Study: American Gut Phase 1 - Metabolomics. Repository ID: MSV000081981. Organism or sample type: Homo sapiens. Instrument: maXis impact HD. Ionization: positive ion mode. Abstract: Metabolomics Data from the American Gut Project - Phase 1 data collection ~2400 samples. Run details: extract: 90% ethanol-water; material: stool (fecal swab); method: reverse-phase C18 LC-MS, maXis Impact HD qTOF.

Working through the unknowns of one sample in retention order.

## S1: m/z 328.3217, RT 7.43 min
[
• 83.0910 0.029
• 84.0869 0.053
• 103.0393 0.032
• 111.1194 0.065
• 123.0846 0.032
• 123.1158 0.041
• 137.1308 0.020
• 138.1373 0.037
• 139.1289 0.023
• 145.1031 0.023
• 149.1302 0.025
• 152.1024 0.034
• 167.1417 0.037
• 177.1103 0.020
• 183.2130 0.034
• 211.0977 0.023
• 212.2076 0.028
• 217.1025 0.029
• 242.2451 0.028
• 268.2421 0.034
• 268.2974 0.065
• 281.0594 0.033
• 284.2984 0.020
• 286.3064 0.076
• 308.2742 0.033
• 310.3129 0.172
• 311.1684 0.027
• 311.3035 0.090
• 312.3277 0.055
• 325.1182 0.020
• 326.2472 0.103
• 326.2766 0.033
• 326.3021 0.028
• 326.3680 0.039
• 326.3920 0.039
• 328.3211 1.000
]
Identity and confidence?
Tentative composition C20H42NO2+.

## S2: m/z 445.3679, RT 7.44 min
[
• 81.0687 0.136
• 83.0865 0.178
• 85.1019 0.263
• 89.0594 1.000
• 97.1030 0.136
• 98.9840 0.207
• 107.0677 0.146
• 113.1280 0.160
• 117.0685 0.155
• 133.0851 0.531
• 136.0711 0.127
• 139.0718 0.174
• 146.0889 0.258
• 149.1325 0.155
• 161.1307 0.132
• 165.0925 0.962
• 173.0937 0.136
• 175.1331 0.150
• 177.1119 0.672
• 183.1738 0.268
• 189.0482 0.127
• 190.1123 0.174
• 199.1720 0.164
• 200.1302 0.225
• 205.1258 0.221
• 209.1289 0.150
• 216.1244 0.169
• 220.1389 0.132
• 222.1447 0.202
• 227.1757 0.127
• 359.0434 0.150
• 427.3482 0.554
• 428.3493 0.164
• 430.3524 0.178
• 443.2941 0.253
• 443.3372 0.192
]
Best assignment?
Tentative composition C29H49O3+.

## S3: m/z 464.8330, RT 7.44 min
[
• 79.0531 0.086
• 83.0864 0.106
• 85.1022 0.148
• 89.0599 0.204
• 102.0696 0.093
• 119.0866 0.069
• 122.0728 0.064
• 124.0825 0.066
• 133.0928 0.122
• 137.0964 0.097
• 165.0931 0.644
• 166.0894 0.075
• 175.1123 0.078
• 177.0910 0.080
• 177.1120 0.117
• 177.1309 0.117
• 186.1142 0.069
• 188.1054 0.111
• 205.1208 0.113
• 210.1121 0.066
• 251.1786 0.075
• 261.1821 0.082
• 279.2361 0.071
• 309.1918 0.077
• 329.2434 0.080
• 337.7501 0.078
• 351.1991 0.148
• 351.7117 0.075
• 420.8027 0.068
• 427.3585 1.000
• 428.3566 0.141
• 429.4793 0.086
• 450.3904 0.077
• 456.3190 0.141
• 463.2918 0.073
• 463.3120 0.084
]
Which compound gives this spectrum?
By mass alone: 137.0964 C9H13O+, 89.0599 C4H9O2+. Possible markers: 89.0599 (polyethylene glycol unit).

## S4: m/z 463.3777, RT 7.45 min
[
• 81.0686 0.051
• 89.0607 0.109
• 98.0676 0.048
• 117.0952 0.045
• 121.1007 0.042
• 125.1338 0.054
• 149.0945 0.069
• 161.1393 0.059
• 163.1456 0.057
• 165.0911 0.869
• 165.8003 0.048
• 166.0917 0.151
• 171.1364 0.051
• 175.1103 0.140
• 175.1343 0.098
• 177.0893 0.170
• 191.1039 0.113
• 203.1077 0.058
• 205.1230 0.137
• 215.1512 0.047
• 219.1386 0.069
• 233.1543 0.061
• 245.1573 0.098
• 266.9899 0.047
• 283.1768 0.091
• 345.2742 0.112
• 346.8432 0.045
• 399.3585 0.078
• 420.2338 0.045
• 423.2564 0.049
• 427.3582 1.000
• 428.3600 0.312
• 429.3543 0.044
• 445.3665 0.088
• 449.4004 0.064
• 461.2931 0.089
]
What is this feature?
The ion is C29H51O4+. A better scan would help confirm this. Confidence 0.93.
Fragment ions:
  121.1007 = C9H13+
  165.0911 = C10H13O2+
  205.1230 = C13H17O2+
  219.1386 = C14H19O2+
  233.1543 = C15H21O2+
  427.3582 = C29H47O2+ (loss of 2 H2O)
  445.3665 = C29H49O3+ (loss of H2O)

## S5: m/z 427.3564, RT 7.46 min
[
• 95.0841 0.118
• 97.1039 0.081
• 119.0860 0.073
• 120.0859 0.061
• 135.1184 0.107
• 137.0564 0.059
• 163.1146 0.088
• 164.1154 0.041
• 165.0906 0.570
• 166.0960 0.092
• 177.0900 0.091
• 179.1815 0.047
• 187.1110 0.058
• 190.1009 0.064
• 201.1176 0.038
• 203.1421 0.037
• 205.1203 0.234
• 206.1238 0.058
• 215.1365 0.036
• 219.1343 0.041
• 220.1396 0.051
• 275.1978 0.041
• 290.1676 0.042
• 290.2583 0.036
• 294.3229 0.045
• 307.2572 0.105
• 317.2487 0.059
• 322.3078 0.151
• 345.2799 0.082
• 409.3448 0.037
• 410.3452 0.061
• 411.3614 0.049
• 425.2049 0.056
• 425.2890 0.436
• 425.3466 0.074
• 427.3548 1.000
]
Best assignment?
Ion C29H47O2+, likely [M+H]+ of C29H46O2; structure open.

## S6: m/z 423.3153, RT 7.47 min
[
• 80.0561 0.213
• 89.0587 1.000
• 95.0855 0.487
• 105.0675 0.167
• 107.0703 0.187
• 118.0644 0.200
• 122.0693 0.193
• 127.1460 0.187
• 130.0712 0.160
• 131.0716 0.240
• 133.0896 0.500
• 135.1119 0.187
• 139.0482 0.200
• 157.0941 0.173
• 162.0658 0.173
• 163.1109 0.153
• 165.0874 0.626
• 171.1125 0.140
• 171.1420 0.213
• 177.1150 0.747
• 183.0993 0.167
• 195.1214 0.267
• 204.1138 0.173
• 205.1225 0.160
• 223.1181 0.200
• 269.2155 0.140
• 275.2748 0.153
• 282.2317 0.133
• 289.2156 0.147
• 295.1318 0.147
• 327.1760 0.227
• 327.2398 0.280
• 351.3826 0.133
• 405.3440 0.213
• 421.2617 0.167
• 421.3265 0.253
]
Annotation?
By mass alone: 135.1119 C5H15N2O2+, 118.0644 C8H8N+, 107.0703 C4H11O3+, 95.0855 C7H11+, 89.0587 C4H9O2+. Possible markers: 89.0587 (polyethylene glycol unit).

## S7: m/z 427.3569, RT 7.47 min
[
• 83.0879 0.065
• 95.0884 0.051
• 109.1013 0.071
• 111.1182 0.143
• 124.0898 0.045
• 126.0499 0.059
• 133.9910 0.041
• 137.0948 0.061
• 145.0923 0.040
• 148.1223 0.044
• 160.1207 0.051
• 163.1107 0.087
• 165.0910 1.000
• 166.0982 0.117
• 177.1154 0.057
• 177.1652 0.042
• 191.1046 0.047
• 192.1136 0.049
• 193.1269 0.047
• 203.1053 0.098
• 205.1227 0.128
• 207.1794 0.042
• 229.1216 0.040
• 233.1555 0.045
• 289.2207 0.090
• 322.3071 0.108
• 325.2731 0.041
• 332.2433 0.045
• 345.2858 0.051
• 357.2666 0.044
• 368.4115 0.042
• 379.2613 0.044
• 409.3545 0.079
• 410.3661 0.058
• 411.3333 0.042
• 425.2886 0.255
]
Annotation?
Tentative formulas, best first: C29H47O2+ (47% of fragment height). If C29H47O2+: fragments: 205.1227 C13H17O2+, 203.1053 C13H15O2+, 165.0910 C10H13O2+, 163.1107 C11H15O+, 137.0948 C9H13O+, 109.1013 C8H13+.

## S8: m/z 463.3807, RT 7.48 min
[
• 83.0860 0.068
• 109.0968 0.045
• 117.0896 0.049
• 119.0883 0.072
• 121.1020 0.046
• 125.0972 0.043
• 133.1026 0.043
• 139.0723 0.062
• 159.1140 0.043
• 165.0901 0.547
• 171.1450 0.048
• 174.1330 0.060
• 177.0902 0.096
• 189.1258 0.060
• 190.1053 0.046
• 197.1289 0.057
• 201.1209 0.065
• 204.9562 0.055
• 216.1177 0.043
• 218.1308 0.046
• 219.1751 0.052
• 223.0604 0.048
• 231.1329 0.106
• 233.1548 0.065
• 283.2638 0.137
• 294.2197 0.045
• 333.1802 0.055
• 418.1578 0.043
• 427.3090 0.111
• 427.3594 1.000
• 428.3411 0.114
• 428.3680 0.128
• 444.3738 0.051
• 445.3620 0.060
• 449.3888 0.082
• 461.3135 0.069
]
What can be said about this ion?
Tentative composition C29H51O4+. A better scan would help confirm this.

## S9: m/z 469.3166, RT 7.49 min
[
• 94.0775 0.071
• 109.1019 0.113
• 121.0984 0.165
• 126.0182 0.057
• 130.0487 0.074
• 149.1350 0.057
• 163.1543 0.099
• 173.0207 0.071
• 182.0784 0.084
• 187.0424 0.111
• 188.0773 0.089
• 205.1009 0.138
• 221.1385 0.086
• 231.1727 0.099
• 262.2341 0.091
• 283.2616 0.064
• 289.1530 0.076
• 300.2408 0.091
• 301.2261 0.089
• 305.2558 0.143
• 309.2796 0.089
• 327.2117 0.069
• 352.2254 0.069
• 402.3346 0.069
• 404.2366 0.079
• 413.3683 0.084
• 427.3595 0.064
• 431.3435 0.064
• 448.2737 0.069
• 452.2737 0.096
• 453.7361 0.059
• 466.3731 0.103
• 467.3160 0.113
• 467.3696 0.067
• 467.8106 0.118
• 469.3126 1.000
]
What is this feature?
Tentative composition C26H45O7+.

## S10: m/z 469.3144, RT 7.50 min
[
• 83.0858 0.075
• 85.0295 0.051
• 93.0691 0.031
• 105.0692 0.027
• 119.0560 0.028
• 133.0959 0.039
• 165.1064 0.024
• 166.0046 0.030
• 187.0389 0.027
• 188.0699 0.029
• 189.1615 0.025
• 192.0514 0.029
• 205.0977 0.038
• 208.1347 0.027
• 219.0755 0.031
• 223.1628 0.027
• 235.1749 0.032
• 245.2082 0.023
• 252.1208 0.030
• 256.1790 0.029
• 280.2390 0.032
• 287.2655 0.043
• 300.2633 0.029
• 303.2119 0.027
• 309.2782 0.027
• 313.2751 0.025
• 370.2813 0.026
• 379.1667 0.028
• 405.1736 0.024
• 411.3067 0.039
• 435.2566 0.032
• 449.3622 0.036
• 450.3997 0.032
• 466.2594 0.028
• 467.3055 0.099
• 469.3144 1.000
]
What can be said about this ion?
The ion is C24H46NaO7+. Another ion of the same compound would help confirm this.

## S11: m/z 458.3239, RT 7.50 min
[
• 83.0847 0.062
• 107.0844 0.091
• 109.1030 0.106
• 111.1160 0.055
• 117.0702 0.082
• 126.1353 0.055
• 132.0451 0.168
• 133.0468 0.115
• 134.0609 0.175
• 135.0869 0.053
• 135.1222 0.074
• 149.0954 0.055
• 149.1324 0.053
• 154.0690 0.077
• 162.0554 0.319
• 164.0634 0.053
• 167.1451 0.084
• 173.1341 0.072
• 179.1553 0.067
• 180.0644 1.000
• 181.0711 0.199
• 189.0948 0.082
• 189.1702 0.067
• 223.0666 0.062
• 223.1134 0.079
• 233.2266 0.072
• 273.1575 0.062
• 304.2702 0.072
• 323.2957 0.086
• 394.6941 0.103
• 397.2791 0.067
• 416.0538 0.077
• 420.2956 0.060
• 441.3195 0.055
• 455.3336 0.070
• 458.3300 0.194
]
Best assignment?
By mass alone: 149.1324 C11H17+, 117.0702 C9H9+, 111.1160 C8H15+, 83.0847 C6H11+.

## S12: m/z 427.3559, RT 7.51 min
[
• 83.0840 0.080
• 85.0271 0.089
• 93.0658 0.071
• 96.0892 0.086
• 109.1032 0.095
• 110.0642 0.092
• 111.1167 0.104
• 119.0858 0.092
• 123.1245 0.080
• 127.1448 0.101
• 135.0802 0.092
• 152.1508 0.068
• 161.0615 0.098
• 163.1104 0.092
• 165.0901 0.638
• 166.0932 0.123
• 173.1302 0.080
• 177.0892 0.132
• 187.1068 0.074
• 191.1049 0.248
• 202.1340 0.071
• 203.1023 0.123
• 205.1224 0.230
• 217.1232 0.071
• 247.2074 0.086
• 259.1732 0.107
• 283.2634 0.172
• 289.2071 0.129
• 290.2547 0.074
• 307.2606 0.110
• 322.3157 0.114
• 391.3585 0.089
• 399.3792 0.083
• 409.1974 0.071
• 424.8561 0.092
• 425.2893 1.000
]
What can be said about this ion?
By mass alone: 119.0858 C9H11+, 111.1167 C8H15+.

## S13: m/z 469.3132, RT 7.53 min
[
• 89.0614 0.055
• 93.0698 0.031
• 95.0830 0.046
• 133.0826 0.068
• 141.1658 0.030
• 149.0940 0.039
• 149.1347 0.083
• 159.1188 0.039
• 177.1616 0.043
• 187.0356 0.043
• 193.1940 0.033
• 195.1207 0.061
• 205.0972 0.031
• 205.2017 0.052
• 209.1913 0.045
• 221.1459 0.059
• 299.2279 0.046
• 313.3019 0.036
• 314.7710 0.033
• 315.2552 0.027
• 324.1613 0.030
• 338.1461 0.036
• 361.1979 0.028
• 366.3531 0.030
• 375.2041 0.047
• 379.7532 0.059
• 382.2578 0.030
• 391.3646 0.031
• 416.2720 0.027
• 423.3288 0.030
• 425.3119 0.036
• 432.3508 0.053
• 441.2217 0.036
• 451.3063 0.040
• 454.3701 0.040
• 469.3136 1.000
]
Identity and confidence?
The ion is C24H46NaO7+. Another ion of the same compound would help confirm this.

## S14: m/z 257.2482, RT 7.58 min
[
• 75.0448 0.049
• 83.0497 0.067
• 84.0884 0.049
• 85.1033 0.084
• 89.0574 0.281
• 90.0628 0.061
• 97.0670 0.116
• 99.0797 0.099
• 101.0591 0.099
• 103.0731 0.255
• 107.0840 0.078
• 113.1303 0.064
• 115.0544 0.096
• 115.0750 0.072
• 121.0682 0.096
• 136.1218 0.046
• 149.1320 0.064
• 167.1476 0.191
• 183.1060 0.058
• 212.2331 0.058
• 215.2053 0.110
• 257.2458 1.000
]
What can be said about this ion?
Ion C16H33O2+, likely [M+H]+ of C16H32O2; structure open.

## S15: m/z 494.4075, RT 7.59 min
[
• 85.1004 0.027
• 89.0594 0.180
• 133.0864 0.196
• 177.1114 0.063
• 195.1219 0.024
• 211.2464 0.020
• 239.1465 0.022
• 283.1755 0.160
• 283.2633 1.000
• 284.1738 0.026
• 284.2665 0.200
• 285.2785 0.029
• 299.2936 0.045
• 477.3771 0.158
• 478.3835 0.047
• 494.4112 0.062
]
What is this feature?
The ion is C26H56NO7+.
